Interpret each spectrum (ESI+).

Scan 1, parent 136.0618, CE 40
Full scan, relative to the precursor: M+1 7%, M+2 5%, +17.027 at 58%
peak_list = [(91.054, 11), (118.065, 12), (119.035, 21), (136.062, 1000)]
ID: The ion is C5H6N5+. Elutes at 17.9 min.

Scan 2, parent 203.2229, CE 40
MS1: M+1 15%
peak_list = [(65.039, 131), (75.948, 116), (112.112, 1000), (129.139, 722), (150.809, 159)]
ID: The ion is C10H27N4+. Much of the strong signal is not assigned to this ion. Elutes at 17.8 min.

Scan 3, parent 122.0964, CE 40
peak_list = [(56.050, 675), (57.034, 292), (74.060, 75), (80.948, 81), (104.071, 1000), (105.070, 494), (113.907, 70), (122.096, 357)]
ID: The ion is C8H12N+. The spectrum may be mixed. Elutes at 18.3 min.

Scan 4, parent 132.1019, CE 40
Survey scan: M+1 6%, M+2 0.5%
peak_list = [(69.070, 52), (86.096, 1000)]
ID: Tentatively Isoleucine, CCC(C)C(N)C(=O)O or a related isomer (C6H13NO2, [M+H]+). Class: Carboxylic acids and derivatives. Elutes at 18.1 min.
Ranked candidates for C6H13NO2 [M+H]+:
  Isoleucine, CCC(C)C(N)C(=O)O: 0.53
  Leucine, CC(C)CC(N)C(=O)O: 0.09
  Norleucine, CCCCC(N)C(=O)O: 0.03
  not listed: 0.35
Peaks:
  69.070 C5H9+
  86.096 C5H12N+

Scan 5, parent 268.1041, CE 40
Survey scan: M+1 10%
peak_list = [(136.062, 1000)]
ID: The ion is C10H14N5O4+. Elutes at 18.3 min.
Ranked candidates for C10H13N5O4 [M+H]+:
  2-(hydroxymethyl)-5-(2-imino-1H-purin-9-yl)oxolane-3,4-diol, N=c1nc2c(c[nH]1)ncn2C1OC(CO)C(O)C1O: 0.18
  Adenosine, Nc1ncnc2c1ncn2C1OC(CO)C(O)C1O: 0.08
  Nc1nncc2c1ncn2C1OC(CO)C(O)C1O: 0.04
  not listed: 0.70
Peaks:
  136.062 C5H6N5+

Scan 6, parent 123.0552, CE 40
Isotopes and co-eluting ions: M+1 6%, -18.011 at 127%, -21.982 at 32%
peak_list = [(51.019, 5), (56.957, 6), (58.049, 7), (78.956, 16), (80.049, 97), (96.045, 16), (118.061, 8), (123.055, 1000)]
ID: [M+H]+ of C6H6N2O; best candidate, uncertain: Nicotinamide, NC(=O)c1cccnc1. Elutes at 18.5 min.
Ranked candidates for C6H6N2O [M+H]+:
  Nicotinamide, NC(=O)c1cccnc1: 0.61
  Isonicotinamide, NC(=O)c1ccncc1: 0.26
  not listed: 0.13
Peaks:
  80.049 C5H6N+
  96.045 C5H6NO+
  123.055 precursor

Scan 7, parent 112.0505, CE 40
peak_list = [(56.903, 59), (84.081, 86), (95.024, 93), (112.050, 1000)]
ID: Ion C4H6N3O+, likely [M+H]+ of C4H5N3O; structure open. The spectrum may be mixed. Elutes at 18.0 min.

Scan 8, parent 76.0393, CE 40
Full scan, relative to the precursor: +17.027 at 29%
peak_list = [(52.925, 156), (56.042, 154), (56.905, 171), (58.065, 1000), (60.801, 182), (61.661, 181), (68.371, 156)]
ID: Ion formula probably C2H6NO2+. Much of the strong signal is not assigned to this ion. Elutes at 18.2 min.

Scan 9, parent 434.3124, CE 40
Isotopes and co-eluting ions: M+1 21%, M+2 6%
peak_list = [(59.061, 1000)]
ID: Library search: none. Ranked ion formulas (unconfirmed): C23H40N5O3+ (70% of fragment height). Top candidate: [M+H]+ of C23H39N5O3. Fragments with one fitting formula: 59.061 C2H7N2+. Elutes at 17.7 min.

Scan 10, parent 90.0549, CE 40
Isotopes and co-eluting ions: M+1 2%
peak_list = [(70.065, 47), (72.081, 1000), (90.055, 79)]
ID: Ion formula probably C3H8NO2+. Much of the strong signal is not assigned to this ion. Elutes at 17.8 min.

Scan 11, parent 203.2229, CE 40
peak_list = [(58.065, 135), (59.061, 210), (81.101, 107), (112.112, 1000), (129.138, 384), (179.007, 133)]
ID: The ion is C10H27N4+. Much of the strong signal is not assigned to this ion. Elutes at 18.3 min.

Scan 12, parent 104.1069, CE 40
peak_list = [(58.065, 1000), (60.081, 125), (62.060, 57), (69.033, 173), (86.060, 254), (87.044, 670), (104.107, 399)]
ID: [M]+ of C5H14NO; probably Choline, C[N+](C)(C)CCO or a near isomer. Class: Organonitrogen compounds. The spectrum may be mixed. Elutes at 18.0 min.
Ranked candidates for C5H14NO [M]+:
  Choline, C[N+](C)(C)CCO: 0.48
  not listed: 0.52
Peaks:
  58.065 C3H8N+
  60.081 C3H10N+
  62.060 C2H8NO+
  104.107 precursor

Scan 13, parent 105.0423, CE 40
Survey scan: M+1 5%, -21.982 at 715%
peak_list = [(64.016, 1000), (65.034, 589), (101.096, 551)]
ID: Ion formula probably C4H6N2Na+. Elutes at 17.8 min.

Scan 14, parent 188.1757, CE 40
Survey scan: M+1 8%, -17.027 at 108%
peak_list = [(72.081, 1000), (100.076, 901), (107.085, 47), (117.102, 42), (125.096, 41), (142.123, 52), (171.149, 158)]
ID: [M+H]+ of C9H21N3O; probably N8-Acetylspermidine, CC(=O)NCCCCNCCCN or a near isomer. Class: Carboximidic acids and derivatives. Elutes at 18.3 min.
Ranked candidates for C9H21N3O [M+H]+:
  N1-Acetylspermidine, CC(=O)NCCCNCCCCN: 0.30
  N8-Acetylspermidine, CC(=O)NCCCCNCCCN: 0.06
  not listed: 0.64
Peaks:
  72.081 C4H10N+
  100.076 C5H10NO+
  117.102 C5H13N2O+
  142.123 C8H16NO+
  171.149 C9H19N2O+

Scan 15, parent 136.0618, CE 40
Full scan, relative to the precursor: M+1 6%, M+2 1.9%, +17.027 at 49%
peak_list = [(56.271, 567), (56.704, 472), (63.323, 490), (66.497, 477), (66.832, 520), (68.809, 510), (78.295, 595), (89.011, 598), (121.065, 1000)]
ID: The ion is C5H6N5+. A better scan would help confirm this. Much of the strong signal is not assigned to this ion. Elutes at 18.4 min.

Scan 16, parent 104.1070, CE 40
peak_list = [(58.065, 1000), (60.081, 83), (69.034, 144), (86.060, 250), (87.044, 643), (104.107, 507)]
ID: [M]+ of C5H14NO; probably Choline, C[N+](C)(C)CCO or a near isomer. The spectrum may be mixed. Elutes at 18.4 min.

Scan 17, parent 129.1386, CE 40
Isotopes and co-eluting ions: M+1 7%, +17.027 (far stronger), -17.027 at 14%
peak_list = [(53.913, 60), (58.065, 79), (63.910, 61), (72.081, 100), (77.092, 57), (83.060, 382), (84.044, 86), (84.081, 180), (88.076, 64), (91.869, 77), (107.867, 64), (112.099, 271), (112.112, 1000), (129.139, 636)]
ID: Ion C7H17N2+, likely [M+H]+ of C7H16N2; structure open. Elutes at 17.7 min.
Ranked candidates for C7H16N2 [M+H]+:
  3-pyrrolidin-1-ylpropan-1-amine, NCCCN1CCCC1: 0.11
  not listed: 0.89
Peaks:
  58.065 C3H8N+
  72.081 C4H10N+
  84.081 C5H10N+
  112.112 C7H14N+
  129.139 precursor

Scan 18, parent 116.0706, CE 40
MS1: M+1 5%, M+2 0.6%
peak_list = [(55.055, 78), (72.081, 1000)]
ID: The ion is C5H10NO2+. Elutes at 18.0 min.
Peaks:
  55.055 C4H7+
  72.081 C4H10N+

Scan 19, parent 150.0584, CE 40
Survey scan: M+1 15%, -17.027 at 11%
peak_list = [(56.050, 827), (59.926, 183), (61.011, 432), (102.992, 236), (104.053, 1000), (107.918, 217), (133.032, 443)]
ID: Likely Methionine, CSCCC(N)C(=O)O (C5H11NO2S, [M+H]+). Class: Carboxylic acids and derivatives. Elutes at 18.6 min.
Ranked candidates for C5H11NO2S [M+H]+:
  Methionine, CSCCC(N)C(=O)O: 0.89
  not listed: 0.11
Peaks:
  56.050 C3H6N+
  61.011 C2H5S+
  104.053 C4H10NS+
  133.032 C5H9O2S+

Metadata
Source: Homo sapiens
MS platform: Thermo Q Exactive Plus Orbitrap
Material: peripheral blood myeloid cells
Clinical group: glioblastoma
Sample: chromatography: HILIC; Water''s Xbridge amide (100 x 3mm, 3.5 um); treatment: PBMC
Dataset: Title: Myeloid cell-derived creatine in the hypoxic niche promotes glioblastoma growth
